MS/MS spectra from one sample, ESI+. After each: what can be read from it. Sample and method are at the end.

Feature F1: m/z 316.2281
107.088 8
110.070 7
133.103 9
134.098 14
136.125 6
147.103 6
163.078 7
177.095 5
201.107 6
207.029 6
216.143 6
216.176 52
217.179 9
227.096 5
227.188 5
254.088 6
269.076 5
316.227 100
Formula candidates: C20H30NO2+, score 0.64. The first would be C20H29NO2 as [M+H]+. If C20H30NO2+: main product ions: 216.176 C15H22N+, 163.078 C10H11O2+, 134.098 C9H12N+, 133.103 C10H13+, 107.088 C8H11+. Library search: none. Retention 4.1 min.

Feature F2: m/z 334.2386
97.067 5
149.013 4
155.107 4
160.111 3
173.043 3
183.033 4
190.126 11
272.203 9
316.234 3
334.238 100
Tentative composition C20H32NO3+. Retention 4.3 min.
Fragment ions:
- 334.238: C20H32NO3+ (precursor)
- 272.203: C18H26NO+ loss of C2H6O2
- 190.126: C12H16NO+
- 160.111: C11H14N+
- 155.107: C9H15O2+

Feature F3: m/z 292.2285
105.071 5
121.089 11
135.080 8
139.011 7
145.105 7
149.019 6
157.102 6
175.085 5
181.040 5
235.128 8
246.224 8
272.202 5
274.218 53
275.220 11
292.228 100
C18H30NO2+; most likely C18H29NO2 as [M+H]+. No structure assigned. Retention 4.3 min.
Fragment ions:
- 292.228: C18H30NO2+ (precursor)
- 274.218: C18H28NO+ loss of H2O
- 246.224: C17H28N+ loss of CH2O2
- 157.102: C12H13+
- 135.080: C9H11O+
- 105.071: C8H9+

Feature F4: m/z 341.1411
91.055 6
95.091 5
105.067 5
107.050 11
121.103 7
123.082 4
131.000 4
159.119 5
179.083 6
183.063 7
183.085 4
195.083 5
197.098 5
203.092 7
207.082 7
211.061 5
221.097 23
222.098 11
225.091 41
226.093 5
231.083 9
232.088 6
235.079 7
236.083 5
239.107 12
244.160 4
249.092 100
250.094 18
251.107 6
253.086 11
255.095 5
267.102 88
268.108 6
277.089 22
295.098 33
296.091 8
C20H21O5+; most likely C20H20O5 as [M+H]+. No structure assigned. Retention 4.5 min.
Fragment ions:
- 295.098: C18H15O4+ loss of C2H6O
- 277.089: C18H13O3+ loss of C2H8O2
- 267.102: C17H15O3+ loss of C3H6O2
- 253.086: C16H13O3+ loss of C4H8O2
- 251.107: C17H15O2+ loss of C3H6O3
- 249.092: C17H13O2+ loss of C3H8O3
- 239.107: C16H15O2+
- 235.079: C16H11O2+
- 231.083: C17H11O+
- 225.091: C15H13O2+
- 221.097: C16H13O+
- 211.061: C10H11O5+
- 207.082: C15H11O+
- 203.092: C9H15O5+
- 197.098: C14H13O+
- 195.083: C14H11O+
- 159.119: C12H15+
- 131.000: C4H3O5+
- 123.082: C8H11O+
- 121.103: C9H13+
- 107.050: C7H7O+
- 91.055: C7H7+

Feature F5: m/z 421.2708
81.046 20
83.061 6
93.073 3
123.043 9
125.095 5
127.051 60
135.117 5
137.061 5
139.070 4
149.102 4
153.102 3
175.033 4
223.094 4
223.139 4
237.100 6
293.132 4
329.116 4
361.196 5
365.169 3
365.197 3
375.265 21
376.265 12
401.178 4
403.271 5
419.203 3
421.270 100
Composition C23H37N2O5+; not identified further. A better scan would help confirm this. Retention 4.6 min.
Fragment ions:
- 421.270: C23H37N2O5+ (precursor)
- 375.265: C22H35N2O3+ loss of CH2O2
- 153.102: C8H13N2O+
- 139.070: C3H11N2O4+
- 135.117: C10H15+
- 127.051: C5H7N2O2+
- 125.095: C8H13O+
- 83.061: C4H7N2+
- 81.046: C4H5N2+

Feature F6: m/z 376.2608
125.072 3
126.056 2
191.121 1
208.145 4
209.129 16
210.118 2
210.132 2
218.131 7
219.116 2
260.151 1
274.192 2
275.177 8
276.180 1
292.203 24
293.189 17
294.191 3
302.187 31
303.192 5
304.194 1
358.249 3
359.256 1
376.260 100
Likely CC(C)(C)C(=O)Nc1cc(NC(=O)C(C)(C)C)cc(NC(=O)C(C)(C)C)c1 (C21H33N3O3, [M+H]+). Class: Benzene and substituted derivatives. Retention 5.5 min.
Fragment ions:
- 376.260: C21H34N3O3+ (precursor)
- 358.249: C21H32N3O2+ loss of H2O
- 302.187: C17H24N3O2+ loss of C4H10O
- 292.203: C16H26N3O2+ (piece *Nc1cc(NC(=O)C(C)(C)C)cc(NC(=O)C(C)(C)C)c1)
- 275.177: C16H23N2O2+ (piece *c1cc(NC(=O)C(C)(C)C)cc(NC(=O)C(C)(C)C)c1)
- 274.192: C16H24N3O+
- 219.116: C12H15N2O2+
- 218.131: C12H16N3O+
- 209.129: C11H17N2O2+
- 208.145: C11H18N3O+
- 191.121: C11H15N2O+
- 126.056: C6H8NO2+
- 125.072: C6H9N2O+
Candidates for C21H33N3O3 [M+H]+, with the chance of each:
- CC(C)(C)C(=O)Nc1cc(NC(=O)C(C)(C)C)cc(NC(=O)C(C)(C)C)c1, p=0.71
- other, p=0.29

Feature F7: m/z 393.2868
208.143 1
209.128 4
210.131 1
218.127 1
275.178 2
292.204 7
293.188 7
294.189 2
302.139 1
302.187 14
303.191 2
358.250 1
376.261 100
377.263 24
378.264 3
[M+NH4]+ of C21H33N3O3; best candidate, uncertain: CC(C)(C)C(=O)Nc1cc(NC(=O)C(C)(C)C)cc(NC(=O)C(C)(C)C)c1. Class: Benzene and substituted derivatives. Retention 5.5 min.
Fragment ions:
- 376.261: C21H34N3O3+ loss of NH3
- 293.188: C16H25N2O3+
- 292.204: C16H26N3O2+
Candidates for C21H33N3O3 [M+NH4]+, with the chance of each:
- CC(C)(C)C(=O)Nc1cc(NC(=O)C(C)(C)C)cc(NC(=O)C(C)(C)C)c1, p=0.67
- N-[3,5-bis(2-methylbutanoylamino)phenyl]-2-methylbutanamide, CCC(C)C(=O)Nc1cc(NC(=O)C(C)CC)cc(NC(=O)C(C)CC)c1, p=0.05
- other, p=0.28

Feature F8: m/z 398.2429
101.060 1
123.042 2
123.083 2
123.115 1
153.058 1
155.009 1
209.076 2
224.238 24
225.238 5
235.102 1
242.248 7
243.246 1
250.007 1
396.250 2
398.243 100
[M+Na]+ of C21H33N3O3; best candidate, uncertain: CC(C)(C)C(=O)Nc1cc(NC(=O)C(C)(C)C)cc(NC(=O)C(C)(C)C)c1. Class: Benzene and substituted derivatives. Another ion of the same compound would help confirm this. Retention 5.6 min.
Fragment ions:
- 398.243: C21H33N3NaO3+ (precursor)
- 224.238: C15H30N+
- 123.083: C8H11O+
- 101.060: C5H9O2+

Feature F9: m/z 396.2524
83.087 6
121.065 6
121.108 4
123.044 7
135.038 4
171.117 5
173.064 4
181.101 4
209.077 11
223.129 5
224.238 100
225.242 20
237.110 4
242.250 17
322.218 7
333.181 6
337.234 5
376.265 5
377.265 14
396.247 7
Tentative composition C18H39NO6P+. Retention 5.6 min.
Fragment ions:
- 333.181: C16H30O5P+ loss of C2H9NO
- 322.218: C15H33NO4P+ loss of C3H6O2
- 242.250: C15H32NO+
- 224.238: C15H30N+
- 171.117: C13H15+
- 121.065: C8H9O+
- 83.087: C6H11+

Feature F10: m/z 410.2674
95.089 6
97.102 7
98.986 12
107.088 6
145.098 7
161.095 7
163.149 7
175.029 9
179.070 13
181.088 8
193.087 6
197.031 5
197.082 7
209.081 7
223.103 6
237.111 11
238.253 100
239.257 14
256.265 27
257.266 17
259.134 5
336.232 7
C19H41NO6P+; most likely C19H40NO6P as [M+H]+. No structure assigned. Retention 5.9 min.
Fragment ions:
- 336.232: C16H35NO4P+ loss of C3H6O2
- 259.134: C9H24O6P+
- 256.265: C16H34NO+
- 238.253: C16H32N+
- 193.087: C11H13O3+
- 181.088: C10H13O3+
- 163.149: C12H19+
- 107.088: C8H11+
- 98.986: H4O4P+
- 97.102: C7H13+

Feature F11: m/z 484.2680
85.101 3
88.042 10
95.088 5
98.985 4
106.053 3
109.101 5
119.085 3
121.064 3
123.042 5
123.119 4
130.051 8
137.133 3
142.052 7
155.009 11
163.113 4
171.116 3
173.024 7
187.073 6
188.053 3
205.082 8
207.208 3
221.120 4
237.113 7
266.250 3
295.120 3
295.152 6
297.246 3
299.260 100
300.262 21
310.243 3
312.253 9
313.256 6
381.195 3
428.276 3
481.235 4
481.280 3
Tentatively the lipid LPS 15:0 (C21H42NO9P, [M+H]+). Retention 5.9 min.
Fragment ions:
- 312.253: C18H34NO3+
- 299.260: C18H35O3+
- 187.073: C5H16O5P+
- 142.052: C6H8NO3+
- 130.051: C5H8NO3+
- 109.101: C8H13+
- 98.985: H4O4P+
- 95.088: C7H11+
- 88.042: C3H6NO2+

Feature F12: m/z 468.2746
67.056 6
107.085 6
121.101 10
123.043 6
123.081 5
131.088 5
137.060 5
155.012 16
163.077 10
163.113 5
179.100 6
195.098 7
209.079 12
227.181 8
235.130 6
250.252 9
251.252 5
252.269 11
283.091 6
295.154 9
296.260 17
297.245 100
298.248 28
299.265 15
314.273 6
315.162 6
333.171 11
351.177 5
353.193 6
Tentatively the lipid LPS O-15:1 (C21H42NO8P, [M+H]+). A better scan would help confirm this. Retention 6.1 min.
Fragment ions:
- 353.193: C19H30O4P+
- 351.177: C19H28O4P+
- 333.171: C12H30O8P+
- 315.162: C12H28O7P+
- 314.273: C18H36NO3+
- 297.245: C18H33O3+
- 296.260: C18H34NO2+
- 252.269: C17H34N+
- 250.252: C17H32N+
- 227.181: C17H23+
- 163.113: C11H15O+
- 163.077: C10H11O2+
- 131.088: C10H11+
- 123.081: C8H11O+
- 121.101: C9H13+
- 107.085: C8H11+
- 67.056: C5H7+

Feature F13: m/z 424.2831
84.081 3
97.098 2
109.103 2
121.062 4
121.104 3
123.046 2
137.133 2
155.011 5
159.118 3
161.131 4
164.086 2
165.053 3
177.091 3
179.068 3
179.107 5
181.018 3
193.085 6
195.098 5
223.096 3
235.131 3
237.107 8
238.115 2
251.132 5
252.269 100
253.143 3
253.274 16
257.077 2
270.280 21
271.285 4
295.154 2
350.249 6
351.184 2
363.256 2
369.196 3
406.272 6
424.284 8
C20H43NO6P+; most likely C20H42NO6P as [M+H]+. No structure assigned. Class: Glycerophospholipids. Retention 6.2 min.
Fragment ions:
- 424.284: C20H43NO6P+ (precursor)
- 406.272: C20H41NO5P+ loss of H2O
- 350.249: C17H37NO4P+ loss of C3H6O2
- 270.280: C17H36NO+
- 252.269: C17H34N+
- 193.085: C11H13O3+
- 179.107: C11H15O2+
- 155.011: C3H8O5P+

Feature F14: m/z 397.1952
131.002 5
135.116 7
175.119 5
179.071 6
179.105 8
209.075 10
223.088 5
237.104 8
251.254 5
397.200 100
Tentative composition C22H30NaO5+. A better scan would help confirm this. Retention 6.3 min.

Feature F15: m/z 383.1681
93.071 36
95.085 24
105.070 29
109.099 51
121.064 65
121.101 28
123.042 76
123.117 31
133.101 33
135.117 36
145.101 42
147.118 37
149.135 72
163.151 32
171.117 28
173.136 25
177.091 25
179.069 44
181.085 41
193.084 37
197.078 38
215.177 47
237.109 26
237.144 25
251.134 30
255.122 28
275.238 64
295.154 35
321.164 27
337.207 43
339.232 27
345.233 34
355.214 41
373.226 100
Low-mass fragments fit 93.071 C7H9+. No confident formula. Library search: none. Retention 7.1 min.

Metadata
Source: Rhinoceros unicornis
Acquired on: maXis
Study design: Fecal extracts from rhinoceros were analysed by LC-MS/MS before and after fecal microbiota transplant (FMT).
Method: maXis C18 UHPLC positive
Material: feces
Extract: methanol
Dataset: SD Zoo - Rhino FMT - Maxis
Repository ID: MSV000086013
